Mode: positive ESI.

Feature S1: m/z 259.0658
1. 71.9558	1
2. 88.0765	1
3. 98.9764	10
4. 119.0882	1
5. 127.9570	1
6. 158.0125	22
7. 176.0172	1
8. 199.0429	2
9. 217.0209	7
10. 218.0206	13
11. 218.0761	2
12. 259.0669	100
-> Probably not a sample metabolite as such: iron adduct ion, FeC13H17NO+. Retention 672 s.

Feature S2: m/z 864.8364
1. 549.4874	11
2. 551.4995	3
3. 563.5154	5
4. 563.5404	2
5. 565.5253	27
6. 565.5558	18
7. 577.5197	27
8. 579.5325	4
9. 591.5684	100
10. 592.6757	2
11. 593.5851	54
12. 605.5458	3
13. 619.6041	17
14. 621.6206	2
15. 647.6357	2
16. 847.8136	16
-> Fragment formulas: 593.5851 C39H77O3+, 591.5684 C39H75O3+, 565.5558 C37H73O3+. Tentative composition C55H110NO5+. Retention 675 s.

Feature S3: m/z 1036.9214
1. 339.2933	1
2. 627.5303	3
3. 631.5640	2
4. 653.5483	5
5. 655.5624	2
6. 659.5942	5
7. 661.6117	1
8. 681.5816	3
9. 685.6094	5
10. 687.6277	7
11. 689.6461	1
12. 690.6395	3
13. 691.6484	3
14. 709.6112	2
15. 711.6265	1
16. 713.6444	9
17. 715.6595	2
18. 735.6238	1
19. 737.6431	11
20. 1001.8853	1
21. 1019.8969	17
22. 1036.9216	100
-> Assigned ions: 1019.8969 C67H119O6+, 737.6431 C49H85O4+, 713.6444 C47H85O4+, 687.6277 C45H83O4+. Tentative composition C67H122NO6+. Retention 676 s.

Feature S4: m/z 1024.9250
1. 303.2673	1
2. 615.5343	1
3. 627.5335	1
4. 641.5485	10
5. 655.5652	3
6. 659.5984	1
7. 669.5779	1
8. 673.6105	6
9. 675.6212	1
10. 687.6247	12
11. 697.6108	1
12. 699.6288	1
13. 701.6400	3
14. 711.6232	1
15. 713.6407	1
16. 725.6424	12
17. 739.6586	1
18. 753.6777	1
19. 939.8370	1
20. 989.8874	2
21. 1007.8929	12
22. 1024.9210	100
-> Main product ions: 989.8874 C66H117O5+, 725.6424 C48H85O4+, 687.6247 C45H83O4+, 673.6105 C44H81O4+, 655.5652 C43H75O4+, 641.5485 C42H73O4+. Tentative composition C66H122NO6+. Retention 679 s.

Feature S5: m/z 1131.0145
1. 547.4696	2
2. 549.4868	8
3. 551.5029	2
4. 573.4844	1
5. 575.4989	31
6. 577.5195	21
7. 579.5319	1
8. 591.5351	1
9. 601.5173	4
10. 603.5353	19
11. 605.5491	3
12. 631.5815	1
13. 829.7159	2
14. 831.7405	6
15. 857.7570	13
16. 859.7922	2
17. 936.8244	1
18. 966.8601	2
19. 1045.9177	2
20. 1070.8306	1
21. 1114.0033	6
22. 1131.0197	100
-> Fragment formulas: 857.7570 C55H101O6+, 831.7405 C53H99O6+. Likely formula C71H132O8 ([M+NH4]+, ion C71H136NO8+). Retention 683 s.

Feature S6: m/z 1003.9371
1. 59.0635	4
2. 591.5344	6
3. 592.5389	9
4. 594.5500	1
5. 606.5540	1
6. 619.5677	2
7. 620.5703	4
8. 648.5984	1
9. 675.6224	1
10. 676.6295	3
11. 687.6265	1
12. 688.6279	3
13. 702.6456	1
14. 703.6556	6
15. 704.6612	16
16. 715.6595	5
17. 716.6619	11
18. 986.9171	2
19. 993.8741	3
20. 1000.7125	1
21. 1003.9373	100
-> Tentative composition C64H124NO6+. The selected precursor is its M+1 isotope peak. Retention 696 s.

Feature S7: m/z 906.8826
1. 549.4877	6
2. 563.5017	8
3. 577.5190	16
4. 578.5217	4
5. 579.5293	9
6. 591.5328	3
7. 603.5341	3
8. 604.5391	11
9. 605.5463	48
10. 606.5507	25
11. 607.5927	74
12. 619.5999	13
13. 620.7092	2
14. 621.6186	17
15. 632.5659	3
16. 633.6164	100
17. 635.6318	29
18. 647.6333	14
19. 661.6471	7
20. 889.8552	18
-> Main product ions: 889.8552 C58H113O5+, 647.6333 C43H83O3+, 635.6318 C42H83O3+, 633.6164 C42H81O3+, 621.6186 C41H81O3+, 619.5999 C41H79O3+. Tentative composition C58H116NO5+. Retention 701 s.

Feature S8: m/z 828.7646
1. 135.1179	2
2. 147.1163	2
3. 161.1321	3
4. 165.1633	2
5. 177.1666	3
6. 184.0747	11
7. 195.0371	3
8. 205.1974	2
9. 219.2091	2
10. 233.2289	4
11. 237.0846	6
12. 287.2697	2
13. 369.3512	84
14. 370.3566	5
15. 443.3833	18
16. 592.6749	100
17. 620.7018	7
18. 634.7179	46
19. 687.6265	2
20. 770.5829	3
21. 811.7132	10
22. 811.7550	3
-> Tentative composition C57H98NO2+. A better scan would help confirm this. Retention 703 s.

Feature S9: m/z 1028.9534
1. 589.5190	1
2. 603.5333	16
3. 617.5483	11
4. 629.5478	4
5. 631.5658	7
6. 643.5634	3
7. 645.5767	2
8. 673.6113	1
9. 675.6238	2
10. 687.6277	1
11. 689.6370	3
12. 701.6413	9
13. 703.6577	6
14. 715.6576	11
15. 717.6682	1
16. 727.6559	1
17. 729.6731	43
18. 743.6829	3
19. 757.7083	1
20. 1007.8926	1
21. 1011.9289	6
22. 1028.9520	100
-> Main product ions: 729.6731 C48H89O4+, 603.5333 C39H71O4+. Likely formula C66H122O6 ([M+NH4]+, ion C66H126NO6+). Retention 706 s.

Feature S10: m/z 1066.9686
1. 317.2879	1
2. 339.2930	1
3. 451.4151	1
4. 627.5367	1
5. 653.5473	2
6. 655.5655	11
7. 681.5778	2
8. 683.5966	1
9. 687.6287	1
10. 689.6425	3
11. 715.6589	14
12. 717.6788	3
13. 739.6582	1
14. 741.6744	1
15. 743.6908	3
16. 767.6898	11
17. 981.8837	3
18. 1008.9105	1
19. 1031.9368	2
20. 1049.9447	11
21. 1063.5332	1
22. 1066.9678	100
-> Fragments: 1049.9447 C69H125O6+, 715.6589 C47H87O4+, 655.5655 C43H75O4+. Likely formula C69H124O6 ([M+NH4]+, ion C69H128NO6+). Retention 706 s.

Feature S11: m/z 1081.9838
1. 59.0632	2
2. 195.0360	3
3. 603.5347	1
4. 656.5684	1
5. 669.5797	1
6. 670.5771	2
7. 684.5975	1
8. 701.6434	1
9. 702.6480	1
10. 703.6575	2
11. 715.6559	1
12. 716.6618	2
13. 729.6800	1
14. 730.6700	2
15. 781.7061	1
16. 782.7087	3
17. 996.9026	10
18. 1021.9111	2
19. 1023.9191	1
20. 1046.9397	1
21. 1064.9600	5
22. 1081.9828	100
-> Tentative composition C69H129N2O6+. This ion alone may not settle the call. Retention 709 s.

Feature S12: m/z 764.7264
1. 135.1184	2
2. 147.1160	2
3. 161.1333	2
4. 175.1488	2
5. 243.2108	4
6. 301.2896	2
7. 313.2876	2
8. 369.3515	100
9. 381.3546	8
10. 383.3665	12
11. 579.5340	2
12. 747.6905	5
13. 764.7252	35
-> Tentative composition C52H94NO2+. Retention 711 s.

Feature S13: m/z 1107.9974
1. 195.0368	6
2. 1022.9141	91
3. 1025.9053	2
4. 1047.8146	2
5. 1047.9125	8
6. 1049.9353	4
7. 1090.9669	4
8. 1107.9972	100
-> Tentative composition C71H131N2O6+. This ion alone may not settle the call. Retention 712 s.

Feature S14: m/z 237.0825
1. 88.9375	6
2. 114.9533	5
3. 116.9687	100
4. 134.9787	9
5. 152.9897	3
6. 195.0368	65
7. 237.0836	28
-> Probably not a sample metabolite as such: calcium adduct ion, CaC8H21O3S+. Retention 733 s.

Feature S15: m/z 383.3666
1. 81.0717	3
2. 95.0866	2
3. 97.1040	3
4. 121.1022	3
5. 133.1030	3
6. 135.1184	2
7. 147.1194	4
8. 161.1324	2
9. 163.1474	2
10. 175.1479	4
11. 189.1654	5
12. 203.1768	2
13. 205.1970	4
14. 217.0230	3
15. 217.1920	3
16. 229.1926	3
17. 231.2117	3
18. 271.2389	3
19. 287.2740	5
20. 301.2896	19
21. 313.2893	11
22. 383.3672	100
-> Ranked ion formulas (unconfirmed): C28H47+ 0.58. Assuming C28H47+: main product ions: 313.2893 C23H37+, 301.2896 C22H37+. Retention 733 s.

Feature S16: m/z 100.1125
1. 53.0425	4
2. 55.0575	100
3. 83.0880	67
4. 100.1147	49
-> Ion formula C6H14N+; adduct and structure open. Retention 735 s.

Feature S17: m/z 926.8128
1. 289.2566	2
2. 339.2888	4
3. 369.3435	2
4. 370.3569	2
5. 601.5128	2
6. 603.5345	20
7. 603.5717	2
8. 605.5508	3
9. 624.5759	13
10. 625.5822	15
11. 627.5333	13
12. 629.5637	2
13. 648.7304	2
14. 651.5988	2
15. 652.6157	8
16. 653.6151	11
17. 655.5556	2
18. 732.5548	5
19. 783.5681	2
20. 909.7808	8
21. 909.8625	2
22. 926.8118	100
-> Tentative composition C57H109NNaO6+. This ion alone may not settle the call. Retention 736 s.

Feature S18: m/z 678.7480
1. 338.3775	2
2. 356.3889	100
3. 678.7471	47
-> Ranked ion formulas (unconfirmed): C46H96NO+ 0.72. Retention 739 s.

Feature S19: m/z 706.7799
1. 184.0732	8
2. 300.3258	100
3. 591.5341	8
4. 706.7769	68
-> Ranked ion formulas (unconfirmed): C48H100NO+ 0.62. Retention 739 s.

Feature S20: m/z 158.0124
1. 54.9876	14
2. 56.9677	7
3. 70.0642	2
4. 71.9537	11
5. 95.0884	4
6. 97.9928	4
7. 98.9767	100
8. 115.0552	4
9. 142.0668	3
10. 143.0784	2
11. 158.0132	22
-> Likely inorganic or metal-containing ion. Retention 741 s.

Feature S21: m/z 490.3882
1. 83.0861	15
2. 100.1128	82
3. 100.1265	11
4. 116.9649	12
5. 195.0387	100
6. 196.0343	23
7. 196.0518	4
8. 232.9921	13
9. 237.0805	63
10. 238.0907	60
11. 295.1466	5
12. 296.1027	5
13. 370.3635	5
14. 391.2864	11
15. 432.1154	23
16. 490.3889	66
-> Low-mass fragments fit 100.1128 C6H14N+, 83.0861 C6H11+. Retention 746 s.

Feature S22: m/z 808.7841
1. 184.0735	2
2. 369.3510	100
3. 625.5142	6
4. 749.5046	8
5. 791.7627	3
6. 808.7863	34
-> Tentatively the lipid CE 28:1 (C55H98O2, [M+NH4]+). Retention 780 s.

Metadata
Species: Homo sapiens
This injection: strain: HepG2; material: cultured liver cells; method: positive mode QTOF
Project: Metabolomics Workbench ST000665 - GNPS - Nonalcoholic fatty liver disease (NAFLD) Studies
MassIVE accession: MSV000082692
